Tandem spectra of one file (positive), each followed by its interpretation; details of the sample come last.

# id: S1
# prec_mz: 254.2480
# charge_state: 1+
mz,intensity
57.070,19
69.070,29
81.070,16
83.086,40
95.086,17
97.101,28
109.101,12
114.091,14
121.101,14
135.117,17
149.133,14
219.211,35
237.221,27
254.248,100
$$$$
Ion C16H32NO+, likely [M+H]+ of C16H31NO; structure open. Likely class: Fatty Acyls. tR 7.2 min.
Annotated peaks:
254.248 precursor
237.221 C16H29O+ (loss of NH3)
219.211 C16H27+ (loss of H2O + NH3)
135.117 C10H15+
121.101 C9H13+
114.091 C6H12NO+
109.101 C8H13+
97.101 C7H13+
95.086 C7H11+
83.086 C6H11+
81.070 C6H9+
69.070 C5H9+
57.070 C4H9+

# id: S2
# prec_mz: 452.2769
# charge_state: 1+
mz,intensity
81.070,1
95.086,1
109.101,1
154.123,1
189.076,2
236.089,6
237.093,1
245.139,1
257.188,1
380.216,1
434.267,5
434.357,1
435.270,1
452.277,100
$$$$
[M+Na]+ of C26H39NO4; a weak lead is Antibiotic PF 1052, CCC(C)C1C(=O)C(=C(O)C2C3C(C)CC(C)CC3C=CC2C2(C)OC2C)C(=O)N1C or something close to it. Likely class: Pyrrolidines. tR 7.2 min.
Chance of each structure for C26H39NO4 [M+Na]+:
Antibiotic PF 1052, CCC(C)C1C(=O)C(=C(O)C2C3C(C)CC(C)CC3C=CC2C2(C)OC2C)C(=O)N1C: 0.52
C=C(C(C)O)C1C=CC2CC(C)CC(C)C2C1C(O)=C1C(=O)C(C(C)CC)N(C)C1=O: 0.04
Trichobotrysin A, CCC(C)C1C(=O)C(=C(O)C2C3C(C)CCCC3C=C(C)C2C2(C)OC2C)C(=O)N1C: 0.04
none of these: 0.40
Annotated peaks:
452.277 precursor
434.267 C26H37NNaO3+ (loss of H2O)
257.188 C16H26NaO+
245.139 C13H20NNaO2+•
236.089 C10H15NNaO4+
189.076 C9H12NNaO2+•
154.123 C9H16NO+
109.101 C8H13+
95.086 C7H11+
81.070 C6H9+

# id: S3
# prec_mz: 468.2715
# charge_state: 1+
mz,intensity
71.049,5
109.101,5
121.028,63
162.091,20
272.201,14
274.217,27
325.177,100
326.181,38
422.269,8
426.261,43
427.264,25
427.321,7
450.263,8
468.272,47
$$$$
Ion formula probably C26H39NNaO5+. This scan alone may not settle the call. tR 7.2 min.
Annotated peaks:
468.272 precursor
450.263 C26H37NNaO4+ (loss of H2O)
426.261 C24H37NNaO4+ (loss of C2H2O)
325.177 C19H26NaO3+
274.217 C18H28NO+
272.201 C18H26NO+
162.091 C10H12NO+
121.028 C7H5O2+
109.101 C8H13+
71.049 C4H7O+

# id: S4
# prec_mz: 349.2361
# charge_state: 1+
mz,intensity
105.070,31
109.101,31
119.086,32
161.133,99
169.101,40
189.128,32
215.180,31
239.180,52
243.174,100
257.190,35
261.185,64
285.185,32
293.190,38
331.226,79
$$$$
Ion C21H33O4+, likely [M+H]+ of C21H32O4; structure open. tR 7.2 min.
Annotated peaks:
331.226 C21H31O3+ (loss of H2O)
285.185 C19H25O2+ (loss of C2H8O2)
261.185 C17H25O2+ (loss of C4H8O2)
257.190 C18H25O+ (loss of C3H8O3)
243.174 C17H23O+
239.180 C18H23+
215.180 C16H23+
189.128 C13H17O+
169.101 C13H13+
161.133 C12H17+
119.086 C9H11+
109.101 C8H13+
105.070 C8H9+

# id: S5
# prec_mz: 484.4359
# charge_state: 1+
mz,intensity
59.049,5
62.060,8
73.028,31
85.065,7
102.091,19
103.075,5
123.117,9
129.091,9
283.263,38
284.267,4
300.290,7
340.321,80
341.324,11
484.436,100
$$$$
Ion formula probably C29H58NO4+. tR 7.2 min.
Annotated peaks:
484.436 precursor
340.321 C21H42NO2+
300.290 C18H38NO2+
283.263 C18H35O2+
129.091 C7H13O2+
123.117 C9H15+
103.075 C5H11O2+
102.091 C5H12NO+
85.065 C5H9O+
73.028 C3H5O2+
62.060 C2H8NO+
59.049 C3H7O+

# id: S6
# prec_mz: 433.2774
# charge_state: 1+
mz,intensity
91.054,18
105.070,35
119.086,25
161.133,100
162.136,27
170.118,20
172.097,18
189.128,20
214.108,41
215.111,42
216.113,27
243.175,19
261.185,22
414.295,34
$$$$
Small ions: 172.097 C8H14NO3+, 170.118 C9H16NO2+, 161.133 C12H17+, 119.086 C9H11+, 105.070 C8H9+, 91.054 C7H7+. No formula scored well. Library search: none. tR 7.2 min.

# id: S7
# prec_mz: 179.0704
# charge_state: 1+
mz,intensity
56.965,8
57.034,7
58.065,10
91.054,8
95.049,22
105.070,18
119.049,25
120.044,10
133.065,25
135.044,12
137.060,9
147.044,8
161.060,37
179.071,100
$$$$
Ion C10H11O3+, likely [M+H]+ of C10H10O3; structure open. tR 7.3 min.
Annotated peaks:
179.071 precursor
161.060 C10H9O2+ (loss of H2O)
147.044 C9H7O2+ (loss of CH4O)
137.060 C8H9O2+ (loss of C2H2O)
135.044 C8H7O2+ (loss of C2H4O)
133.065 C9H9O+ (loss of CH2O2)
119.049 C8H7O+ (loss of C2H4O2)
105.070 C8H9+ (loss of C2H2O3)
95.049 C6H7O+ (loss of C4H4O2)
91.054 C7H7+ (loss of C3H4O3)
57.034 C3H5O+

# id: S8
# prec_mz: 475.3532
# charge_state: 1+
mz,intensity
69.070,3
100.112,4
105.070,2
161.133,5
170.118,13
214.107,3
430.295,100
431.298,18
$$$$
Ion formula probably C28H47N2O4+. tR 7.3 min.
Annotated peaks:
430.295 C26H40NO4+ (loss of C2H7N)
170.118 C9H16NO2+
161.133 C12H17+
100.112 C6H14N+

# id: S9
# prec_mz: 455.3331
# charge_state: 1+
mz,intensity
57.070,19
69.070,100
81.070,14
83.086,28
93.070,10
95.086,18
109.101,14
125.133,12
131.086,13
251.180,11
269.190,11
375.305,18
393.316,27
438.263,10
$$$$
Small ions: 131.086 C10H11+, 125.133 C9H17+, 109.101 C8H13+, 95.086 C7H11+, 93.070 C7H9+, 83.086 C6H11+, 81.070 C6H9+, 69.070 C5H9+, 57.070 C4H9+. No formula scored well. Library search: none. tR 7.3 min.

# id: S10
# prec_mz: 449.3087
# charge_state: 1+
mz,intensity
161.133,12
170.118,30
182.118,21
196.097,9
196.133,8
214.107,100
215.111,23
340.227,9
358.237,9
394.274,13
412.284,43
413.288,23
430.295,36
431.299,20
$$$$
Ion formula probably C26H42NO5+. The selected precursor is its M+1 isotope peak. tR 7.3 min.

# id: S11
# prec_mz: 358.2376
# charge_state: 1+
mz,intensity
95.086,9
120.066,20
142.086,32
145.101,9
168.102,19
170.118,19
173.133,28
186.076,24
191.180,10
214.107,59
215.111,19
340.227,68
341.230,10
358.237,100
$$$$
Losses from the precursor: H2O to 340.227. Small ions: 173.133 C13H17+, 170.118 C9H16NO2+, 145.101 C11H13+, 142.086 C7H12NO2+, 120.066 C4H10NO3+, 95.086 C7H11+. No formula scored well. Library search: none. tR 7.3 min.

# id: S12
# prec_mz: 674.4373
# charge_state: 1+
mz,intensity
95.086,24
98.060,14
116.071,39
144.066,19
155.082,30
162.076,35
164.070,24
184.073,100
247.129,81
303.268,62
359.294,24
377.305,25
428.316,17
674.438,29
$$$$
Candidate ion formulas, none certain: C37H60N3O8+ (score 0.57, explains 100%). If right, neutral C37H59N3O8, [M+H]+. Assuming C37H60N3O8+: peaks explained: 428.316 C27H42NO3+, 377.305 C24H41O3+, 359.294 C24H39O2+, 303.268 C21H35O+, 247.129 C10H19N2O5+, 164.070 C9H10NO2+, 162.076 C6H12NO4+, 155.082 C7H11N2O2+, 144.066 C6H10NO3+, 116.071 C5H10NO2+, 98.060 C5H8NO+, 95.086 C7H11+. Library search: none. tR 7.3 min.

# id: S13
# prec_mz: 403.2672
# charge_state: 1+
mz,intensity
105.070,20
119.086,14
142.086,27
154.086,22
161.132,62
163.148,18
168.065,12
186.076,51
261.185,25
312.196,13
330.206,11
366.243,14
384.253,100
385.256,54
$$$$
Ion C24H36NO4+, likely [M+H]+ of C24H35NO4; structure open. The selected precursor is its M+1 isotope peak. tR 7.3 min.

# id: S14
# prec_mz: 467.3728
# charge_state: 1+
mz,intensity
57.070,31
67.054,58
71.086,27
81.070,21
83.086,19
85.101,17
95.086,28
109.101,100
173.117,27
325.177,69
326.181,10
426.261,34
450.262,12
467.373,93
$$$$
Ion formula probably C28H51O5+. tR 7.4 min.
Annotated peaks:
467.373 precursor
173.117 C9H17O3+
109.101 C8H13+
95.086 C7H11+
85.101 C6H13+
83.086 C6H11+
81.070 C6H9+
71.086 C5H11+
67.054 C5H7+
57.070 C4H9+

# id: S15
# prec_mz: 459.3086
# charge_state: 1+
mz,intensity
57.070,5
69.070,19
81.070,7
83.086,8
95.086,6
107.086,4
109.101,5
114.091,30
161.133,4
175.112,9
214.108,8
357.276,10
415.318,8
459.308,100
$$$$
Ion formula probably C28H43O5+. This scan alone may not settle the call. tR 7.4 min.
Annotated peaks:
459.308 precursor
175.112 C12H15O+
161.133 C12H17+
109.101 C8H13+
107.086 C8H11+
95.086 C7H11+
83.086 C6H11+
81.070 C6H9+
69.070 C5H9+
57.070 C4H9+

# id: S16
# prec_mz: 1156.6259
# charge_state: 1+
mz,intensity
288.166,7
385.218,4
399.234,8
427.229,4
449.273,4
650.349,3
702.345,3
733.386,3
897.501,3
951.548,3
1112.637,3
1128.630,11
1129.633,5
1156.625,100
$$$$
Losses from the precursor: CO to 1128.630, CO2 to 1112.637. No formula scored well. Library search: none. tR 7.4 min.

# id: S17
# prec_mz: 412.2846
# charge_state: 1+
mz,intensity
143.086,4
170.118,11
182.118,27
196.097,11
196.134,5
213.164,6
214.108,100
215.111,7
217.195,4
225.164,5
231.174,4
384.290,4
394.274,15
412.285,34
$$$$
Composition C26H38NO3+; not identified further. Much of the strong signal is not assigned to this ion. tR 7.4 min.

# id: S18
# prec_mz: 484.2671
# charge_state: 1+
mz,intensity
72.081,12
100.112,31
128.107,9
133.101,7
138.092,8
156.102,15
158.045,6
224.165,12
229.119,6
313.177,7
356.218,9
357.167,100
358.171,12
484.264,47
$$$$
Ion formula probably C26H39NNaO6+. This ion alone may not settle the call. tR 7.4 min.
Annotated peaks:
484.264 precursor
357.167 C19H26NaO5+
313.177 C18H26NaO3+
224.165 C13H22NO2+
158.045 C6H8NO4+
156.102 C8H14NO2+
138.092 C8H12NO+
133.101 C10H13+
128.107 C7H14NO+
100.112 C6H14N+
72.081 C4H10N+

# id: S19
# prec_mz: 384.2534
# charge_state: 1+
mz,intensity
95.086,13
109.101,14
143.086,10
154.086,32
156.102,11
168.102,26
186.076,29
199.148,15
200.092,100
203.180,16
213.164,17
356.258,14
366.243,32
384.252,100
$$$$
Losses from the precursor: H2O to 366.243, CO to 356.258. Small ions: 156.102 C8H14NO2+, 154.086 C8H12NO2+, 143.086 C11H11+, 109.101 C8H13+, 95.086 C7H11+. No formula scored well. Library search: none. tR 7.5 min.

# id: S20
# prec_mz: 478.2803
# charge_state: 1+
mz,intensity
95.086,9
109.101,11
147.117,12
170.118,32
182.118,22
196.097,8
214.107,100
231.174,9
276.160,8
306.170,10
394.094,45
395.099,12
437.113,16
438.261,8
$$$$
Small ions: 170.118 C9H16NO2+, 147.117 C11H15+, 109.101 C8H13+, 95.086 C7H11+. No formula scored well. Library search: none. tR 7.5 min.

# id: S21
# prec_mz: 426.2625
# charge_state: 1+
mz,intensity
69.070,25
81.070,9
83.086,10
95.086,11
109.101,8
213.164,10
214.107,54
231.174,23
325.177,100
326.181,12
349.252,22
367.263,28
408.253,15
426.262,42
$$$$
Ion formula probably C26H36NO4+. This scan alone may not settle the call. tR 7.5 min.
Annotated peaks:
426.262 precursor
408.253 C26H34NO3+ (loss of H2O)
367.263 C25H35O2+ (loss of CHNO2)
349.252 C25H33O+ (loss of CH3NO3)
231.174 C16H23O+
214.107 C10H16NO4+
213.164 C16H21+
109.101 C8H13+
95.086 C7H11+
83.086 C6H11+
81.070 C6H9+
69.070 C5H9+

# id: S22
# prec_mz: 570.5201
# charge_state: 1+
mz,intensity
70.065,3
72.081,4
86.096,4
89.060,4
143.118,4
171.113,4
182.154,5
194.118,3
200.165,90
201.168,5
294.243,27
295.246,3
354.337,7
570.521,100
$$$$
Candidate ion formulas, none certain: C33H68N3O4+ (score 0.14, explains 89%). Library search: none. tR 7.5 min.

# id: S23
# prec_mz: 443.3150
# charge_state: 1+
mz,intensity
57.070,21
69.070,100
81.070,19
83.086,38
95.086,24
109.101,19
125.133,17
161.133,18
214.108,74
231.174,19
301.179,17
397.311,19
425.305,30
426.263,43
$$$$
Ion formula probably C28H43O4+. tR 7.5 min.
Annotated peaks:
425.305 C28H41O3+ (loss of H2O)
397.311 C27H41O2+ (loss of CH2O2)
301.179 C19H25O3+
231.174 C16H23O+
161.133 C12H17+
125.133 C9H17+
109.101 C8H13+
95.086 C7H11+
83.086 C6H11+
81.070 C6H9+
69.070 C5H9+
57.070 C4H9+

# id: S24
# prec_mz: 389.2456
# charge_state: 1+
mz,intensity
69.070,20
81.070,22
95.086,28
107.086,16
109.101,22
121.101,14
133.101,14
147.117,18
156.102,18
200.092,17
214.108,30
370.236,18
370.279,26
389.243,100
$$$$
Composition C25H34NaO2+; not identified further. Likely class: Prenol lipids. This ion alone may not settle the call. tR 7.5 min.
Annotated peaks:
389.243 precursor
147.117 C11H15+
133.101 C10H13+
121.101 C9H13+
109.101 C8H13+
107.086 C8H11+
95.086 C7H11+
81.070 C6H9+
69.070 C5H9+

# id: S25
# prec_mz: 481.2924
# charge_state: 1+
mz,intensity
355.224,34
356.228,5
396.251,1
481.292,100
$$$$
Ion C28H42NaO5+, likely [M+Na]+ of C28H42O5; structure open. Likely class: Prenol lipids. tR 7.6 min.
Chance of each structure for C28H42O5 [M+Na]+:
Chaxine B, CC(C)C(C)C=CC(C)C1CCC2C(=CC(=O)OC3(C)CCC(O)CC3=O)C(=O)CCC21C: 0.30
CC(C)C(C)C=CC(C)C1CCC2C(=CC(=O)OC3CCC(C)(O)C(=O)C3)C(=O)CCC21C: 0.05
none of these: 0.65
Annotated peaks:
481.292 precursor
355.224 C21H32NaO3+

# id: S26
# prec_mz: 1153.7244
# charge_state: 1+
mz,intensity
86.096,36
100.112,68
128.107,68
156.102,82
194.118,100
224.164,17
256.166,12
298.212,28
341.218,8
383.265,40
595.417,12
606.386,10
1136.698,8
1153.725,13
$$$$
Ion C59H97N10O13+, likely [M+H]+ of C59H96N10O13; structure open. tR 7.6 min.
Annotated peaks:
1153.725 precursor
1136.698 C59H94N9O13+ (loss of NH3)
298.212 C15H28N3O3+
256.166 C12H22N3O3+
224.164 C13H22NO2+
194.118 C11H16NO2+
156.102 C8H14NO2+
128.107 C7H14NO+
100.112 C6H14N+
86.096 C5H12N+

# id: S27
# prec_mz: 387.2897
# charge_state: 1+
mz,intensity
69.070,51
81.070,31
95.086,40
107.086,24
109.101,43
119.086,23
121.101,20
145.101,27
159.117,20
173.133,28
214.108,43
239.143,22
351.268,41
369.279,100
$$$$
Ion C25H39O3+, likely [M+H]+ of C25H38O3; structure open. tR 7.6 min.
Chance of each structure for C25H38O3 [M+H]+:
6-epi-ophiobolin C, CC(C)=CCCC(C)C1CCC2(C)CC3C(C(=O)CC3(C)O)C(C=O)=CCC12: 0.10
none of these: 0.90
Annotated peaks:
369.279 C25H37O2+ (loss of H2O)
351.268 C25H35O+ (loss of 2 H2O)
173.133 C13H17+
159.117 C12H15+
145.101 C11H13+
121.101 C9H13+
119.086 C9H11+
109.101 C8H13+
107.086 C8H11+
95.086 C7H11+
81.070 C6H9+
69.070 C5H9+

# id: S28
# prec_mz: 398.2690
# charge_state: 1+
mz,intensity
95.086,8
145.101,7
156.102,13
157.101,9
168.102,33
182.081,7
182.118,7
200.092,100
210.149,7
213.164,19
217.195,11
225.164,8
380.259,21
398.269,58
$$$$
Ion formula probably C25H36NO3+. tR 7.6 min.

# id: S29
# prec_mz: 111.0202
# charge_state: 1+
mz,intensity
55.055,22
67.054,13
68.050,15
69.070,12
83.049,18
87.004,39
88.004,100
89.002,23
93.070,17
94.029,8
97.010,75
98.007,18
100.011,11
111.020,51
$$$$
No formula scored well. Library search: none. tR 7.6 min.

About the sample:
Organism or sample type: Alternaria
MS platform: Q Exactive
Material: fungal culture extract
Extract: ethyl acetate
Time: 3 weeks
Method: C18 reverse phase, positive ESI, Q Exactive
Project: Chemical and Genetic Fungal Diversity
